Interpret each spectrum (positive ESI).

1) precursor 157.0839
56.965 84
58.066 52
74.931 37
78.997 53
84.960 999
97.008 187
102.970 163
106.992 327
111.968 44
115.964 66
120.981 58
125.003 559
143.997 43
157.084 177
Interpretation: Tentative composition C6H14NaO3+. This spectrum alone may not be enough to confirm it. Much of the strong signal is not assigned to this ion. It comes off at 0.3 min.

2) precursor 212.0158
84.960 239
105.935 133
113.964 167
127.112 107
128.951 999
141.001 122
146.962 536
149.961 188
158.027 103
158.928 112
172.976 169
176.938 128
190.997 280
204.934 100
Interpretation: Reads as inorganic or metal-containing ion. Estimated probability 0.80. It comes off at 0.3 min.

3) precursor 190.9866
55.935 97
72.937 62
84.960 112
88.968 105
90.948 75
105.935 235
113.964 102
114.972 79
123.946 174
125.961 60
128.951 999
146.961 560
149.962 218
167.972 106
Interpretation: Reads as inorganic or metal-containing ion. Estimated probability 0.80. It comes off at 0.4 min.

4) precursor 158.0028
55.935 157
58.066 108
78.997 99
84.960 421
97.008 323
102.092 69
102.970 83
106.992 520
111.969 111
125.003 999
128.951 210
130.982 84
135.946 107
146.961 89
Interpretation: No formula scored well. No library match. It comes off at 0.4 min.

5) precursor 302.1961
66.004 49
82.900 58
84.960 83
99.922 53
145.050 235 C6H9O4+ (loss of C9H19NO)
162.077 268 C6H12NO4+ (loss of C9H16O)
202.108 779 C9H16NO4+ (loss of C6H12O)
302.196 999 precursor
Interpretation: [M+H]+ of C15H27NO5, probably CC1(C)CC(O)CC(C)(C)N1CCOC(=O)CCC(=O)O. Estimated probability 0.71. It comes off at 0.6 min.
Structure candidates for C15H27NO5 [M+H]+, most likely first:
  CC1(C)CC(O)CC(C)(C)N1CCOC(=O)CCC(=O)O 0.71
  something else 0.29

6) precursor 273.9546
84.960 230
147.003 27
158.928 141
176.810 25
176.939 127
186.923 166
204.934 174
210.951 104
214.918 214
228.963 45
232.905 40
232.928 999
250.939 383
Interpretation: Reads as inorganic or metal-containing ion. Estimated probability 0.80. It comes off at 1.1 min.

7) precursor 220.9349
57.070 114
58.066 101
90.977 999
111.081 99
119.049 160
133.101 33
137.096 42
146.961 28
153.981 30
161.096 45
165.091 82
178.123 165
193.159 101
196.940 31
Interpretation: No formula scored well. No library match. It comes off at 1.2 min.

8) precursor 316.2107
58.066 65 C3H8N+
63.933 56
84.081 61 C5H10N+
85.065 105 C5H9O+
105.034 123 C7H5O+
123.117 76 C9H15+ (loss of C7H15NO5)
149.060 999 C9H9O2+ (loss of C7H21NO3)
150.063 69
159.066 103 C7H11O4+ (loss of C9H19NO)
176.092 264 C7H14NO4+ (loss of C9H16O)
216.123 843 C10H18NO4+ (loss of C6H12O)
242.103 58
296.087 74
316.211 888 precursor
Interpretation: [M+H]+ of C16H29NO5; a weak lead is COC(=O)CCC(=O)OCCN1C(C)(C)CC(O)CC1(C)C or something close to it. Estimated probability 0.52. It comes off at 1.4 min.
Structure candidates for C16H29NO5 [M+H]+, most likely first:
  COC(=O)CCC(=O)OCCN1C(C)(C)CC(O)CC1(C)C 0.41
  C=C(CC(=O)OC)OOCCN1C(C)(C)CC(O)CC1(C)C 0.07
  COC(=O)CCC(=O)OCCN1C(C)(C)CCC(O)C1(C)C 0.05
  something else 0.47

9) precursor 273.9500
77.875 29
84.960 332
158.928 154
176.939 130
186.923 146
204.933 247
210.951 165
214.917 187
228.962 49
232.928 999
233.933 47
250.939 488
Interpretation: Reads as inorganic or metal-containing ion. Estimated probability 0.80. It comes off at 1.6 min.

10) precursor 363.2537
50.998 44
57.070 999 C4H9+
94.079 49
99.117 56 C7H15+
141.114 56
149.023 979 C8H5O3+
150.027 79
165.842 49
210.233 46
215.092 47
223.218 50
232.929 175
250.938 52
278.157 52
Interpretation: Tentative composition C22H35O4+. A better scan would help confirm this. Estimated probability 0.70. It comes off at 1.7 min.
Structure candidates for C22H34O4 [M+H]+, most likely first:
  Diisoheptyl phthalate, CC(C)CCCCOC(=O)c1ccccc1C(=O)OCCCCC(C)C 0.15
  Diheptyl phthalate, CCCCCCCOC(=O)c1ccccc1C(=O)OCCCCCCC 0.11
  something else 0.74

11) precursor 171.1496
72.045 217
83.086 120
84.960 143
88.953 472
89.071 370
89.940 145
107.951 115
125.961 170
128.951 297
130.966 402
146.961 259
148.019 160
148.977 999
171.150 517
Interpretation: Tentative composition C9H19N2O+. A better scan would help confirm this. Much of the strong signal is not assigned to this ion. It comes off at 1.9 min.

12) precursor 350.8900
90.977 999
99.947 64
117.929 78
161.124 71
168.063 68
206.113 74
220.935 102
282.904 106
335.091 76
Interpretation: Reads as inorganic or metal-containing ion. Estimated probability 0.80. It comes off at 2.1 min.

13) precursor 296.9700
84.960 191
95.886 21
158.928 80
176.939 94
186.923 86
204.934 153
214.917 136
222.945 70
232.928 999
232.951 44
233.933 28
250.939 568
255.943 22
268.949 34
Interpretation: Reads as inorganic or metal-containing ion. Estimated probability 0.80. It comes off at 2.2 min.

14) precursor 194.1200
58.066 137 C3H8N+ (loss of C8H8O2)
59.050 115 C3H7O+ (loss of C8H9NO)
89.060 390
95.086 201 C7H11+ (loss of C4H5NO2)
107.086 119 C8H11+ (loss of C3H5NO2)
107.960 61
121.101 121 C9H13+ (loss of C2H3NO2)
133.086 58
135.044 435 C8H7O2+ (loss of C3H9N)
135.117 111 C10H15+ (loss of CHNO2)
163.076 113 C10H11O2+ (loss of CH5N)
170.973 131
177.164 459
194.117 999 precursor
Interpretation: C11H16NO2+; most likely C11H15NO2 as [M+H]+. No structure assigned. Estimated probability 0.83. It comes off at 2.4 min.

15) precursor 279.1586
51.071 16
57.070 240 C4H9+
71.086 20
80.948 91
83.091 19
90.977 31
124.087 37
149.023 999 C8H5O3+ (loss of C8H18O)
150.026 48
156.012 35
167.034 31
202.108 25
204.044 133
213.923 77
Interpretation: C16H23O4+; most likely C16H22O4 as [M+H]+. No structure assigned. Estimated probability 0.99. It comes off at 2.5 min.
Structure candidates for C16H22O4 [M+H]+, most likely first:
  Dibutyl phthalate, CCCCOC(=O)c1ccccc1C(=O)OCCCC 0.30
  Diisobutyl phthalate, CC(C)COC(=O)c1ccccc1C(=O)OCC(C)C 0.06
  something else 0.64

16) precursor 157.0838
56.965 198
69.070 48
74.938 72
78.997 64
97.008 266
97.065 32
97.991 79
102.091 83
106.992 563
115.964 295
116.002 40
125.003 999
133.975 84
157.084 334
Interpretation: Tentative composition C6H14NaO3+. This spectrum alone may not be enough to confirm it. Much of the strong signal is not assigned to this ion. It comes off at 2.6 min.

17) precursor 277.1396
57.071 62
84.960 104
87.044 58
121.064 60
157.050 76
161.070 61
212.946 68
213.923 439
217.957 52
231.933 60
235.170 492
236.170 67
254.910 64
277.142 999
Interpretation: Fragments with one fitting formula: 87.044 C4H7O2+, 57.071 C4H9+. No formula scored well. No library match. It comes off at 2.6 min.

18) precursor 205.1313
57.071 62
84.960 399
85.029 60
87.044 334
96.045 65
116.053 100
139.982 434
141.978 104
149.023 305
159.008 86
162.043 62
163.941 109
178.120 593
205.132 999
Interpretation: Composition C10H18N2NaO+; not identified further. A better scan would help confirm this. Much of the strong signal is not assigned to this ion. It comes off at 2.9 min.

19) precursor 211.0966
56.965 62
80.948 66
84.960 70
88.953 134
97.991 65
105.034 501 C7H5O+ benzoyl
106.037 57
109.101 26
129.980 23
147.990 56
149.060 999 C9H9O2+ (loss of C2H6O2)
150.063 121
152.007 23
168.077 113
Interpretation: [M+H]+ of C11H14O4, probably 2-(2-Hydroxyethoxy)ethyl benzoate, O=C(OCCOCCO)c1ccccc1. Estimated probability 0.72. It comes off at 2.9 min.
Structure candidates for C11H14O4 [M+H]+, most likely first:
  2-(2-Hydroxyethoxy)ethyl benzoate, O=C(OCCOCCO)c1ccccc1 0.72
  something else 0.28

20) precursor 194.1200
58.066 155 C3H8N+ (loss of C8H8O2)
59.050 168 C3H7O+ (loss of C8H9NO)
81.070 63 C6H9+ (loss of C5H7NO2)
89.060 342
95.086 128 C7H11+ (loss of C4H5NO2)
107.086 58 C8H11+ (loss of C3H5NO2)
107.960 59
121.101 113 C9H13+ (loss of C2H3NO2)
135.044 435 C8H7O2+ (loss of C3H9N)
135.117 58 C10H15+ (loss of CHNO2)
163.076 122 C10H11O2+ (loss of CH5N)
170.973 139
177.164 254
194.118 999 precursor
Interpretation: C11H16NO2+; most likely C11H15NO2 as [M+H]+. No structure assigned. Estimated probability 0.86. It comes off at 3.0 min.

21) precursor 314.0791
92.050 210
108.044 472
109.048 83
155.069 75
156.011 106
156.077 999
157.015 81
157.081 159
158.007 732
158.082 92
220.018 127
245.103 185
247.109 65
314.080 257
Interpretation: Fragments with one fitting formula: 158.082 C7H12NO3+, 156.077 C6H10N3O2+, 108.044 C6H6NO+, 92.050 C6H6N+. No formula scored well. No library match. It comes off at 3.1 min.

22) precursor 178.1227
58.066 169 C3H8N+ (loss of C8H8O)
59.050 135 C3H7O+ (loss of C8H9N)
73.029 60
91.054 87 C7H7+ (loss of C4H9NO)
105.034 92 C7H5O+ (loss of C4H11N)
118.086 16
119.049 412 C8H7O+ (loss of C3H9N)
120.053 29
121.101 31 C9H13+ (loss of C2H3NO)
128.951 73
146.961 32
149.023 139
155.975 49
178.123 999 precursor
Interpretation: Tentatively trimethyl(phenacyl)azanium, C[N+](C)(C)CC(=O)c1ccccc1 (C11H16NO, [M]+). Estimated probability 0.62. It comes off at 3.2 min.
Structure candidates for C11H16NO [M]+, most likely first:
  trimethyl(phenacyl)azanium, C[N+](C)(C)CC(=O)c1ccccc1 0.62
  something else 0.38

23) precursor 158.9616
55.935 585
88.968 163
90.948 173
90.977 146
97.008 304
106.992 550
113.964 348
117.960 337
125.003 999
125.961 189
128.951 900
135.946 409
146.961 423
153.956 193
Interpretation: Reads as inorganic or metal-containing ion. Estimated probability 0.80. It comes off at 3.2 min.

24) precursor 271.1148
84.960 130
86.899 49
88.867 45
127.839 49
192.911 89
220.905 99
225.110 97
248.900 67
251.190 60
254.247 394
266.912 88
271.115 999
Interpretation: Reads as inorganic or metal-containing ion. A better scan would help confirm this. Estimated probability 0.78. It comes off at 3.3 min.

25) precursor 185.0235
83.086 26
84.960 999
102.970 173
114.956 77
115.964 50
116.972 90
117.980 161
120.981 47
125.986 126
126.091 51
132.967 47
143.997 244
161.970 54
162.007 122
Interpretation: Reads as inorganic or metal-containing ion. Estimated probability 0.80. It comes off at 3.3 min.

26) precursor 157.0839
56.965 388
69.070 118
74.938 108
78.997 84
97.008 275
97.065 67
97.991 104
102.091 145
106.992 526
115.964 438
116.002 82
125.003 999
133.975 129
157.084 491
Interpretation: Tentative composition C6H14NaO3+. This spectrum alone may not be enough to confirm it. Much of the strong signal is not assigned to this ion. It comes off at 3.3 min.

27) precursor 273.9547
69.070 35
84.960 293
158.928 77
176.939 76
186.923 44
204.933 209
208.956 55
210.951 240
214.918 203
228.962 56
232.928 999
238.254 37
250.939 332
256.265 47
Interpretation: Reads as inorganic or metal-containing ion. Estimated probability 0.80. It comes off at 3.4 min.

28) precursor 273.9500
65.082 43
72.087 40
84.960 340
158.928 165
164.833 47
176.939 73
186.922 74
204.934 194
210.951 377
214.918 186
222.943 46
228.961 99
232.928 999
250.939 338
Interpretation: Reads as inorganic or metal-containing ion. Estimated probability 0.80. It comes off at 3.6 min.

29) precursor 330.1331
76.999 28
80.948 31
90.977 154
98.984 261
207.124 36
215.254 33
220.936 53
237.910 36
242.189 33
284.091 999 C16H14NO4+ (loss of C2H6O)
285.095 190
302.102 707 C16H16NO5+ (loss of C2H4)
303.105 145
Interpretation: C18H20NO5+; most likely C18H19NO5 as [M+H]+. No structure assigned. A better scan would help confirm this. Estimated probability 0.86. It comes off at 3.7 min.

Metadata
Instrument: Q Exactive
Sample metadata: run type: blank
Data set: ONR RatStudy
Tags: Sleep Deprivation
